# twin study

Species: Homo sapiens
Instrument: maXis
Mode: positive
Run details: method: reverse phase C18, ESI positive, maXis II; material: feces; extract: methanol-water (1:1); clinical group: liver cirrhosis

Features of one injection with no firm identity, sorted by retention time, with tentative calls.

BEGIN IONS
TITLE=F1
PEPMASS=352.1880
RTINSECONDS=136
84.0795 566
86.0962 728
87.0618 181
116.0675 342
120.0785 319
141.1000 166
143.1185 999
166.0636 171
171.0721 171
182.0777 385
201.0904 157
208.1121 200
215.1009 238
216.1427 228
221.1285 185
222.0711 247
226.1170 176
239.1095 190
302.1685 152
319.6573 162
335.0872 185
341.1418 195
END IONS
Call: Best ion formula, uncertain: C17H26N3O5+. A better scan would help confirm this.

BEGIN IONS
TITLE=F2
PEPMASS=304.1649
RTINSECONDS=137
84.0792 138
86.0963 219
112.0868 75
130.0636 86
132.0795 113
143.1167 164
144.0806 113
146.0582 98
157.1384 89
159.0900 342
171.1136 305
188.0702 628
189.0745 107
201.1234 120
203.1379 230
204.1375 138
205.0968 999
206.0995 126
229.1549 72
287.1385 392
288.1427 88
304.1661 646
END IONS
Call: Likely Val-trp, CC(C)C(N)C(=O)NC(Cc1c[nH]c2ccccc12)C(=O)O or a close isomer (C16H21N3O3, [M+H]+). (p = 0.76).
Peak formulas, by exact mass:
86.0963 C5H12N+
112.0868 C5H10N3+
132.0795 C9H10N+
143.1167 C7H15N2O+
144.0806 C10H10N+
188.0702 C11H10NO2+
201.1234 C9H17N2O3+
204.1375 C13H18NO+
205.0968 C11H13N2O2+ (loss of C5H9NO)
287.1385 C16H19N2O3+ (loss of NH3)
304.1661 precursor
Candidates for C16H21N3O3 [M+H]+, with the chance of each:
Val-trp, CC(C)C(N)C(=O)NC(Cc1c[nH]c2ccccc12)C(=O)O, p=0.37
2-(2-aminopentanoylamino)-3-(1H-indol-3-yl)propanoic acid, CCCC(N)C(=O)NC(Cc1c[nH]c2ccccc12)C(=O)O, p=0.29
tryptophylvaline, CC(C)C(NC(=O)C(N)Cc1c[nH]c2ccccc12)C(=O)O, p=0.03
other, p=0.31

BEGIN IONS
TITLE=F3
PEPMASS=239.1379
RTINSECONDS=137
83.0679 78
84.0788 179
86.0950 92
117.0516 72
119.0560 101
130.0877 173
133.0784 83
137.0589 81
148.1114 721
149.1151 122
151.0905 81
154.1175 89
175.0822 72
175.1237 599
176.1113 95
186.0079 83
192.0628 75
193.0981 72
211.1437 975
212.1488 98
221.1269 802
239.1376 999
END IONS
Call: Best ion formula, uncertain: C12H19N2O3+. (p = 0.56).
Peak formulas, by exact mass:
137.0589 C8H9O2+
148.1114 C10H14N+ (loss of C2H5NO3)
211.1437 C11H19N2O2+ (loss of CO)
221.1269 C12H17N2O2+ (loss of H2O)
239.1376 precursor

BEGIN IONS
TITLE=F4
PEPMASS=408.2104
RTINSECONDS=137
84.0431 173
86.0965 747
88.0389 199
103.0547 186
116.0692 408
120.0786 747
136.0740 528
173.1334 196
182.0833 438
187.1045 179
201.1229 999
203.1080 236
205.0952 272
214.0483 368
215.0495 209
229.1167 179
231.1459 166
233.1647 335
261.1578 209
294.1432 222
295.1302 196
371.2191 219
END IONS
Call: Likely formula C20H29N3O6 ([M+H]+, ion C20H30N3O6+). A better scan would help confirm this. (p = 0.71).
Peak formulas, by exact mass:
84.0431 C4H6NO+
86.0965 C5H12N+
88.0389 C3H6NO2+
103.0547 C8H7+
182.0833 C12H10N2+•
201.1229 C9H17N2O3+
214.0483 C12H8NO3+
229.1167 C10H17N2O4+
233.1647 C14H21N2O+
261.1578 C15H21N2O2+
294.1432 C14H20N3O4+
295.1302 C17H17N3O2+•
Candidates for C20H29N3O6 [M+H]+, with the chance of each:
Ile-Phe-Glu, CCC(C)C(N)C(=O)NC(Cc1ccccc1)C(=O)NC(CCC(=O)O)C(=O)O, p=0.11
Phe-Ile-Glu, CCC(C)C(NC(=O)C(N)Cc1ccccc1)C(=O)NC(CCC(=O)O)C(=O)O, p=0.09
Phe-Leu-Glu, CC(C)CC(NC(=O)C(N)Cc1ccccc1)C(=O)NC(CCC(=O)O)C(=O)O, p=0.04
other, p=0.76

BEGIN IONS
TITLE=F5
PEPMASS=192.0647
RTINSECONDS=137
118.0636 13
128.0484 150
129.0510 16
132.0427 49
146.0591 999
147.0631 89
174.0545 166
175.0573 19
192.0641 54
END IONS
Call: Likely (2-oxo-2,3-dihydro-1H-indol-3-yl)acetic acid, O=C(O)CC1C(O)=Nc2ccccc21 (C10H9NO3, [M+H]+). (p = 0.78).
Peak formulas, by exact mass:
128.0484 C9H6N+ (loss of CH2O2 + H2O)
146.0591 C9H8NO+ (loss of CH2O2)
174.0545 C10H8NO2+ (loss of H2O)
192.0641 precursor
Candidates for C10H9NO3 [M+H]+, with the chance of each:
(2-oxo-2,3-dihydro-1H-indol-3-yl)acetic acid, O=C(O)CC1C(O)=Nc2ccccc21, p=0.78
4-hydroxy-1,2-dihydroquinoline-2-carboxylic acid, O=C(O)C1C=C(O)c2ccccc2N1, p=0.03
other, p=0.19

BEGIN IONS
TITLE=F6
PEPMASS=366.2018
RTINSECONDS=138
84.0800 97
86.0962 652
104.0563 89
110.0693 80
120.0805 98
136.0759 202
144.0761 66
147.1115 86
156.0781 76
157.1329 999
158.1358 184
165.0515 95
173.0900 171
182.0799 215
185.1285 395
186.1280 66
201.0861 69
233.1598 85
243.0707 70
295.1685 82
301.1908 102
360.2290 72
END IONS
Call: Likely formula C18H27N3O5 ([M+H]+, ion C18H28N3O5+). (p = 0.80).
Peak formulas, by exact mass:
84.0800 C5H10N+
86.0962 C5H12N+
120.0805 C8H10N+
136.0759 C8H10NO+
144.0761 C5H10N3O2+
147.1115 C6H15N2O2+
157.1329 C8H17N2O+
182.0799 C9H12NO3+
185.1285 C9H17N2O2+
186.1280 C13H16N+
201.0861 C8H13N2O4+
Candidates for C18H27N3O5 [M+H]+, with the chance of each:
Ile-Ala-Tyr, CCC(C)C(N)C(=O)NC(C)C(=O)NC(Cc1ccc(O)cc1)C(=O)O, p=0.20
Ala-Leu-Tyr, CC(C)CC(NC(=O)C(C)N)C(=O)NC(Cc1ccc(O)cc1)C(=O)O, p=0.12
Leu-Ala-Tyr, CC(C)CC(N)C(=O)NC(C)C(=O)NC(Cc1ccc(O)cc1)C(=O)O, p=0.11
Ala-Ile-Tyr, CCC(C)C(NC(=O)C(C)N)C(=O)NC(Cc1ccc(O)cc1)C(=O)O, p=0.08
other, p=0.49

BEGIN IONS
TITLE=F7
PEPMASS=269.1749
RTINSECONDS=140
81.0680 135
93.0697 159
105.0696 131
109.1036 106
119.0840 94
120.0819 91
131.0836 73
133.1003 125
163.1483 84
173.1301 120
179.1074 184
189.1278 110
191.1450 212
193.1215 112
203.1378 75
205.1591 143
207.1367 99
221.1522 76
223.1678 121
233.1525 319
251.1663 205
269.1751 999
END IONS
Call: Neutral losses: 2 H2O to 233.1525, CH2O2 + H2O to 205.1591. By mass alone: 163.1483 C12H19+, 133.1003 C10H13+, 105.0696 C8H9+, 93.0697 C7H9+. Formula: undetermined. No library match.

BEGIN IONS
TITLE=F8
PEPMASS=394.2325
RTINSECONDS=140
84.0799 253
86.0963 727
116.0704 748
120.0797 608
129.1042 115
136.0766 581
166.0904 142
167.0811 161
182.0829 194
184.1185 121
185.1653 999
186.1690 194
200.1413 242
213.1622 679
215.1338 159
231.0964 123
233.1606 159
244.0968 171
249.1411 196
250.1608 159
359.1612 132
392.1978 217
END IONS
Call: Best ion formula, uncertain: C20H32N3O5+. (p = 0.56).
Peak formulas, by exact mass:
84.0799 C5H10N+
86.0963 C5H12N+
116.0704 C5H10NO2+
120.0797 C8H10N+
167.0811 C8H11N2O2+
182.0829 C12H10N2+•
213.1622 C16H21+
231.0964 C9H15N2O5+
Candidates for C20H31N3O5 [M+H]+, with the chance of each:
Ile-Val-Tyr, CCC(C)C(N)C(=O)NC(C(=O)NC(Cc1ccc(O)cc1)C(=O)O)C(C)C, p=0.21
Val-Ile-Tyr, CCC(C)C(NC(=O)C(N)C(C)C)C(=O)NC(Cc1ccc(O)cc1)C(=O)O, p=0.08
Leu-Val-Tyr, CC(C)CC(N)C(=O)NC(C(=O)NC(Cc1ccc(O)cc1)C(=O)O)C(C)C, p=0.06
Val-Leu-Tyr, CC(C)CC(NC(=O)C(N)C(C)C)C(=O)NC(Cc1ccc(O)cc1)C(=O)O, p=0.05
other, p=0.60
